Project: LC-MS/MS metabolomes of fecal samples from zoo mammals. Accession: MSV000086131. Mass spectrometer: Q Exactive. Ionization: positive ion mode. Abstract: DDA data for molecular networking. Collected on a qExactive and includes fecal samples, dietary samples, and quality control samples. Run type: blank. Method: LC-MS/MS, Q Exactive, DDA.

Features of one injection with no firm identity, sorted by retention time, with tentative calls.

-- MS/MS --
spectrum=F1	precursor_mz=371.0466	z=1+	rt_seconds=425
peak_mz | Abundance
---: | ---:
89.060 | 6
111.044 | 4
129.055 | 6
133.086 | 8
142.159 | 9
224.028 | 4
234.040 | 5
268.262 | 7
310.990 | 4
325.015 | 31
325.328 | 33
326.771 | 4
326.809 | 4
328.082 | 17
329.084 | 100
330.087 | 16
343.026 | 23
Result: No confident formula. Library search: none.

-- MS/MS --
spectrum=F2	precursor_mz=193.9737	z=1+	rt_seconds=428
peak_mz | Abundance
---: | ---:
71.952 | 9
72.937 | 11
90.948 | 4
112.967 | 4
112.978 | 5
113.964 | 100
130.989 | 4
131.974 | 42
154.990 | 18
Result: Likely inorganic or metal-containing ion.

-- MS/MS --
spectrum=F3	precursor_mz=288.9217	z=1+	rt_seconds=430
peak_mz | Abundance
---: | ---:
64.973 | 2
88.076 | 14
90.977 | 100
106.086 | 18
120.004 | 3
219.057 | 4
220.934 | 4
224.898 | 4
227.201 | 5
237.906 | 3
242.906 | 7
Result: Likely inorganic or metal-containing ion.

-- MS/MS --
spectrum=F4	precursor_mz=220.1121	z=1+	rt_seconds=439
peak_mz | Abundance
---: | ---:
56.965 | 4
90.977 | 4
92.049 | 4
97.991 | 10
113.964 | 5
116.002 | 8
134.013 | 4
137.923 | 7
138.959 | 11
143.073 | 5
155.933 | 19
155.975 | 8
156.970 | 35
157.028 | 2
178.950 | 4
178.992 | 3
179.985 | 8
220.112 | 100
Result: Ion C16H14N+, likely [M+H]+ of C16H13N; structure open.

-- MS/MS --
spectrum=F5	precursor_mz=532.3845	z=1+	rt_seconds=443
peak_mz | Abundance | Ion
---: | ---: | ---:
57.070 | 49 | C4H9+
57.983 | 4 | 
87.044 | 6 | C4H7O2+
89.060 | 100 | 
111.885 | 5 | 
121.065 | 26 | C8H9O+
128.870 | 5 | 
133.086 | 61 | 
147.080 | 11 | C10H11O+
165.091 | 34 | C10H13O2+
177.112 | 11 | 
233.190 | 27 | C16H25O+
277.216 | 28 | C18H29O2+
Result: [M+NH4]+ of C28H50O8, probably CC(C)(C)CC(C)(C)c1ccc(OCCOCCOCCOCCOCCOCCOCCO)cc1.
Candidates for C28H50O8 [M+NH4]+, with the chance of each: CC(C)(C)CC(C)(C)c1ccc(OCCOCCOCCOCCOCCOCCOCCO)cc1 (78%); something else (22%)

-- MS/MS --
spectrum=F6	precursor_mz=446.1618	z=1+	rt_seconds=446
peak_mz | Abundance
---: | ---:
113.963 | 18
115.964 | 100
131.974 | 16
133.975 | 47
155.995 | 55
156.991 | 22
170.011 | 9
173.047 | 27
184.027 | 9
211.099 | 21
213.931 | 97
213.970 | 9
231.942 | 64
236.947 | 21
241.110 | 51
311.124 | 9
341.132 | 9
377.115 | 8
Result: No confident formula. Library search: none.

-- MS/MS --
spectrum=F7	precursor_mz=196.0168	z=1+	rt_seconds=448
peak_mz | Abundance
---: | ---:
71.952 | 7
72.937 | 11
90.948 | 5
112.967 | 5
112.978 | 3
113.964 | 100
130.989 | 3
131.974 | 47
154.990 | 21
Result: Likely inorganic or metal-containing ion.

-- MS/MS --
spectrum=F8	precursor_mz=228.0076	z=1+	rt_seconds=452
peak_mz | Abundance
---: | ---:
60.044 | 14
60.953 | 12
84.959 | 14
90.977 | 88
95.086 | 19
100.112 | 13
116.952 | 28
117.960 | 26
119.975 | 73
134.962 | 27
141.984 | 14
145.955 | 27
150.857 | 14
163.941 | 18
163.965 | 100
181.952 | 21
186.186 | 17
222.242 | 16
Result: Likely inorganic or metal-containing ion.

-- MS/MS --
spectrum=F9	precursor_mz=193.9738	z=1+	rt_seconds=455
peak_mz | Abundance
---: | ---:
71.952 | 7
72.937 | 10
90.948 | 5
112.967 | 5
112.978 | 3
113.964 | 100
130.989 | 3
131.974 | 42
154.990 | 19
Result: Likely inorganic or metal-containing ion.

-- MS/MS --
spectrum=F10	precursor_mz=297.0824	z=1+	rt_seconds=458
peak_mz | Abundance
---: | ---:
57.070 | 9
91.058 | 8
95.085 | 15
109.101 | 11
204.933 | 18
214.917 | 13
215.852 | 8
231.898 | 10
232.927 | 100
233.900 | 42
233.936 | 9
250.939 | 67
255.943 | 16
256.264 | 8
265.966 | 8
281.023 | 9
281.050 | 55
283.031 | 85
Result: No confident formula. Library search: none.

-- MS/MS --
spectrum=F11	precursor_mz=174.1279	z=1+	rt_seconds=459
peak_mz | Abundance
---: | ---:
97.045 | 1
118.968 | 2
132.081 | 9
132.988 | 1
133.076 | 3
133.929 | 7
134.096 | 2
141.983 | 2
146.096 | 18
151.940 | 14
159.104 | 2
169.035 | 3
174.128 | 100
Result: Best ion formula, uncertain: C12H16N+. A better scan would help confirm this.

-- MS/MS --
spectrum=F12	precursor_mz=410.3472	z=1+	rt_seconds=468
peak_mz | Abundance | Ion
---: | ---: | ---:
57.070 | 28 | C4H9+
71.085 | 20 | C5H11+
85.101 | 24 | C6H13+
89.060 | 100 | 
90.976 | 6 | 
99.117 | 8 | C7H15+
120.027 | 6 | 
133.086 | 46 | 
149.023 | 21 | 
177.112 | 6 | 
195.792 | 5 | 
239.207 | 5 | 
262.882 | 5 | 
327.079 | 20 | 
Result: Tentatively 2-[2-[2-[2-(2-undecoxyethoxy)ethoxy]ethoxy]ethoxy]ethanol, CCCCCCCCCCCOCCOCCOCCOCCOCCO or a related isomer (C21H44O6, [M+NH4]+).
Candidates for C21H44O6 [M+NH4]+, with the chance of each: 2-[2-[2-[2-(2-undecoxyethoxy)ethoxy]ethoxy]ethoxy]ethanol, CCCCCCCCCCCOCCOCCOCCOCCOCCO (54%); CC(C)CCCCCCCCOCCOCCOCCOCCOCCO (6%); CCCCCCCC(C)CCOCCOCCOCCOCCOCCO (5%); CCC(C)CCCCCCCOCCOCCOCCOCCOCCO (5%); something else (30%)

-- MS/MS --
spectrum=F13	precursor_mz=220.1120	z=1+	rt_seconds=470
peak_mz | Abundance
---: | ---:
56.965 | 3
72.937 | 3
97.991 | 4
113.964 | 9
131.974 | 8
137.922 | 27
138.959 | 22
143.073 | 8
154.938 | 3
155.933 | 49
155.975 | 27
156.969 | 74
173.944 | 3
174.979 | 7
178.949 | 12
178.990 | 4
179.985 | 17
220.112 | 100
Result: Ion C16H14N+, likely [M+H]+ of C16H13N; structure open. Some main peaks are unassigned, so the spectrum may be mixed.

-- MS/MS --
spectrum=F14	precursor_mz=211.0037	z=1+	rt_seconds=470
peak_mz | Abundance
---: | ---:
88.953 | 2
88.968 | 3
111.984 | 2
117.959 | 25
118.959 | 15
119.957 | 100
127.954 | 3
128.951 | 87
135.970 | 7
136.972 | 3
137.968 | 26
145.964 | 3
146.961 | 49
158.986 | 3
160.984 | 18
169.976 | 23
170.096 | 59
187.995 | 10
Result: Likely inorganic or metal-containing ion.

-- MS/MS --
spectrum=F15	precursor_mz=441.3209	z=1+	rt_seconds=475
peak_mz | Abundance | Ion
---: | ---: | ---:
57.070 | 28 | C4H9+
71.086 | 59 | C5H11+
85.101 | 24 | C6H13+
89.060 | 100 | 
103.941 | 4 | 
121.065 | 63 | C8H9O+
133.086 | 30 | 
141.995 | 4 | 
165.091 | 34 | C10H13O2+
209.117 | 7 | C12H17O3+
232.294 | 4 | 
232.764 | 4 | 
247.205 | 18 | C17H27O+ loss of C8H18O5
281.190 | 5 | 
291.231 | 9 | C19H31O2+ loss of C6H14O4
393.778 | 5 | 
Result: Tentatively CCCCCCCCCc1ccc(OCCOCCOCCOCCOCCO)cc1 or a related isomer (C25H44O6, [M+H]+).
Candidates for C25H44O6 [M+H]+, with the chance of each: CCCCCCCCCc1ccc(OCCOCCOCCOCCOCCO)cc1 (28%); CCCCCCC(C)(C)c1ccc(OCCOCCOCCOCCOCCO)cc1 (14%); something else (58%)

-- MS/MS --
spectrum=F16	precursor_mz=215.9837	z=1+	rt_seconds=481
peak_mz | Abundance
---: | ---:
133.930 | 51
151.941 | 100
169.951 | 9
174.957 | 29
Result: Likely inorganic or metal-containing ion.

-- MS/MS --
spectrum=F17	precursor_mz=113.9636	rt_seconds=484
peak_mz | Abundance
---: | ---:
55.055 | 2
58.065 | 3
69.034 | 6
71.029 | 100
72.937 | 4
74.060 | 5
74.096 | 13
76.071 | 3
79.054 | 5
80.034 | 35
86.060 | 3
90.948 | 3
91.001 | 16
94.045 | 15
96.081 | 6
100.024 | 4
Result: No confident formula. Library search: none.

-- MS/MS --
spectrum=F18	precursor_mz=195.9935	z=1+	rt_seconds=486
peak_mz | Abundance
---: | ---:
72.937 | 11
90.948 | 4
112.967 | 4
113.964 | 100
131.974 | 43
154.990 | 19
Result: Likely inorganic or metal-containing ion.

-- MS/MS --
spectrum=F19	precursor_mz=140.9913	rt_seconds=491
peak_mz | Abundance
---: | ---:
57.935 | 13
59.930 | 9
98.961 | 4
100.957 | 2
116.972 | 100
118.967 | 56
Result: Likely inorganic or metal-containing ion.

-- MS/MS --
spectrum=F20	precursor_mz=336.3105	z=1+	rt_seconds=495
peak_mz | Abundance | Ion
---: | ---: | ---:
57.070 | 23 | C4H9+
70.975 | 3 | 
71.086 | 23 | C5H11+
85.101 | 20 | C6H13+
89.060 | 100 | 
100.018 | 3 | 
107.070 | 5 | C4H11O3+
133.086 | 21 | 
151.096 | 39 | C6H15O4+ loss of C12H27N
239.941 | 4 | 
Result: [M+NH4]+ of C18H38O4; probably Triethylene Glycol Monododecyl Ether, CCCCCCCCCCCCOCCOCCOCCO or a near isomer. Likely class: Organooxygen compounds.
Candidates for C18H38O4 [M+NH4]+, with the chance of each: Triethylene Glycol Monododecyl Ether, CCCCCCCCCCCCOCCOCCOCCO (78%); 2-[2-[2-(10-methylundecoxy)ethoxy]ethoxy]ethanol, CC(C)CCCCCCCCCOCCOCCOCCO (3%); something else (19%)

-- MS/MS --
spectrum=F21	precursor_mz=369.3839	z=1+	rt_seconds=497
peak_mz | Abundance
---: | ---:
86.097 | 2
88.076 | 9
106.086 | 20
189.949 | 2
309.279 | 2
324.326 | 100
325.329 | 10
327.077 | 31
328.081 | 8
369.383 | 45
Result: Precursor loses C2H7N to 324.326. No confident formula. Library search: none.

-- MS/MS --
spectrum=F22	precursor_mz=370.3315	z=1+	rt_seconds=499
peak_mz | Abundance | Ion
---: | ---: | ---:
70.065 | 8 | C4H8N+
73.047 | 17 | 
88.076 | 59 | C4H10NO+
91.057 | 43 | 
106.086 | 100 | C4H12NO2+
114.073 | 10 | 
268.978 | 3 | 
285.010 | 32 | 
309.278 | 14 | C20H37O2+ loss of C2H7NO
324.326 | 44 | C21H42NO+ loss of CH2O2
325.330 | 21 | 
327.077 | 3 | 
328.081 | 3 | 
352.323 | 2 | 
355.070 | 2 | 
370.335 | 2 | precursor
Result: A weak lead: FA 18:1 amide of diethanolamine, C22H43NO3, [M+H]+. A better scan would help confirm this.

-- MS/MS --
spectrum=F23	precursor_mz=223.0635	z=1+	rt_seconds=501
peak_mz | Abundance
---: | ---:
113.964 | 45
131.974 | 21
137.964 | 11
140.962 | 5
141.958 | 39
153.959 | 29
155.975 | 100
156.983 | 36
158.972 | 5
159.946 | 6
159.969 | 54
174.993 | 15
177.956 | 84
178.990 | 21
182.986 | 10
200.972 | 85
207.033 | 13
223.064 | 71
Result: Likely inorganic or metal-containing ion.

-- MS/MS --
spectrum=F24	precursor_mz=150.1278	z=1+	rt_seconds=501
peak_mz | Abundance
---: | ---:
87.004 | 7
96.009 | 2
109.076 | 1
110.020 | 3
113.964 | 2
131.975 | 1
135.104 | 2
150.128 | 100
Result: Best ion formula, uncertain: C10H16N+.

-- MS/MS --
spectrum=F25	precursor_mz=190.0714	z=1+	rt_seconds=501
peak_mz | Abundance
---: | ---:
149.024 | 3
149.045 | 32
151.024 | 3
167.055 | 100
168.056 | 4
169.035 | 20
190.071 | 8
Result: Likely siloxane background ion.
